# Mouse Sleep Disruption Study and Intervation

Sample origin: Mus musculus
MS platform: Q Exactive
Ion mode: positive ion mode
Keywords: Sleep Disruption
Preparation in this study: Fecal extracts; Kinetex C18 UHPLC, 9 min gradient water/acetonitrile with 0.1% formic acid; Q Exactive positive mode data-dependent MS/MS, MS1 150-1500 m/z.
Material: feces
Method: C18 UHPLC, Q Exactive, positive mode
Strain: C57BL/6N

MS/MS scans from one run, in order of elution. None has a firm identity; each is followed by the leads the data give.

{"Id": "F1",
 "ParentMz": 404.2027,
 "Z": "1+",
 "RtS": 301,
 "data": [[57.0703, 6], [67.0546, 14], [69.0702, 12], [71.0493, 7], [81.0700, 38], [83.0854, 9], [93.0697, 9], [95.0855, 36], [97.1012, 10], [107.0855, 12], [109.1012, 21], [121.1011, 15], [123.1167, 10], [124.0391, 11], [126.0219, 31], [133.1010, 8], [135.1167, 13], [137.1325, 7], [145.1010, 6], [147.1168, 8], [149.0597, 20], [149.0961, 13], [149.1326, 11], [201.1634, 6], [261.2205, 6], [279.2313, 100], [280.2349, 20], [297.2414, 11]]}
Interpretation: Fragments with one fitting formula: 149.1326 C11H17+, 147.1168 C11H15+, 145.1010 C11H13+, 137.1325 C10H17+, 135.1167 C10H15+, 133.1010 C10H13+, 123.1167 C9H15+, 121.1011 C9H13+, 109.1012 C8H13+, 107.0855 C8H11+, 97.1012 C7H13+, 95.0855 C7H11+, 93.0697 C7H9+, 83.0854 C6H11+, 81.0700 C6H9+, 71.0493 C4H7O+, 69.0702 C5H9+, 67.0546 C5H7+, 57.0703 C4H9+. Tentative formulas, best first: C17H30N3O8+ 0.23.

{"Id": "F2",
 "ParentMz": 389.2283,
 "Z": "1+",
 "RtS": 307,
 "data": [[67.0546, 14, "C5H7+"], [81.0701, 42, "C6H9+"], [93.0699, 24, "C7H9+"], [95.0856, 65, "C7H11+"], [97.1013, 14, "C7H13+"], [107.0854, 22, "C8H11+"], [109.1012, 35, "C8H13+"], [121.1012, 16, "C9H13+"], [123.1168, 47, "C9H15+"], [133.1010, 15, "C10H13+"], [135.1170, 12, "C10H15+"], [141.0545, 19, "C7H9O3+"], [147.1167, 12, "C11H15+"], [151.1118, 34, "C10H15O+"], [159.1168, 13, "C12H15+"], [165.0548, 30, "C9H9O3+"], [165.0911, 20, "C10H13O2+"], [167.0703, 100, "C9H11O3+"], [175.1484, 13, "C13H19+"], [205.0859, 16, "C12H13O3+"], [207.1021, 15, "C12H15O3+"], [215.1069, 14], [351.2504, 38], [352.2543, 25], [353.2113, 12], [371.2214, 19, "C21H32NaO4+"], [371.2944, 14], [389.2229, 13]]}
Interpretation: Best ion formula, uncertain: C21H34NaO5+. Another ion of the same compound would help confirm this. Estimated probability 0.68.

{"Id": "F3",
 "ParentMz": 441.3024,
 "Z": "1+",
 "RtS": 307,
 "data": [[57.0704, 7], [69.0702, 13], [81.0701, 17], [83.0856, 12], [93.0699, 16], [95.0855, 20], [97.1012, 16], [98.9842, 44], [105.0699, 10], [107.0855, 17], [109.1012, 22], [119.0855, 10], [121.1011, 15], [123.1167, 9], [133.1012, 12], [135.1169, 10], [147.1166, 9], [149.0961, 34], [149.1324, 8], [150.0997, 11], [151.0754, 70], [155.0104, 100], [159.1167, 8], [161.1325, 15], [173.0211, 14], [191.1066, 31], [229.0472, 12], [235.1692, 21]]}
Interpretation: Fragments with one fitting formula: 161.1325 C12H17+, 159.1167 C12H15+, 149.1324 C11H17+, 147.1166 C11H15+, 135.1169 C10H15+, 133.1012 C10H13+, 123.1167 C9H15+, 121.1011 C9H13+, 119.0855 C9H11+, 109.1012 C8H13+, 107.0855 C8H11+, 105.0699 C8H9+, 97.1012 C7H13+, 95.0855 C7H11+, 93.0699 C7H9+, 83.0856 C6H11+, 81.0701 C6H9+, 69.0702 C5H9+, 57.0704 C4H9+.

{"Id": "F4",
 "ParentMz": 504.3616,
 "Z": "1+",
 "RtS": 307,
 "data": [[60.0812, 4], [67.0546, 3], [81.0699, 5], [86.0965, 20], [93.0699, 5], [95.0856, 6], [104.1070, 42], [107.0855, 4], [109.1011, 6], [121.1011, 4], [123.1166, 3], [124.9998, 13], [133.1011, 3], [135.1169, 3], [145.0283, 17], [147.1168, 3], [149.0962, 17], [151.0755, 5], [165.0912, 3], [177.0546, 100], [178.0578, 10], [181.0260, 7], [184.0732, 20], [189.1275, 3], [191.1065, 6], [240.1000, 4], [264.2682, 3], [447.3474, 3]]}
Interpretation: Fragments with one fitting formula: 149.0962 C10H13O+, 109.1011 C8H13+, 104.1070 C5H14NO+, 95.0856 C7H11+, 86.0965 C5H12N+, 81.0699 C6H9+. Possible markers: 104.1070 (choline).

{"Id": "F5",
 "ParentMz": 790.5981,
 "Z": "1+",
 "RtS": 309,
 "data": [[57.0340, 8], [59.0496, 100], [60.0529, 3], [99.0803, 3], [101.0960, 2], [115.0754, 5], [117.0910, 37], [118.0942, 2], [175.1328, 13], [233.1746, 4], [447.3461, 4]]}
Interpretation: Fragments with one fitting formula: 59.0496 C3H7O+, 57.0340 C3H5O+.
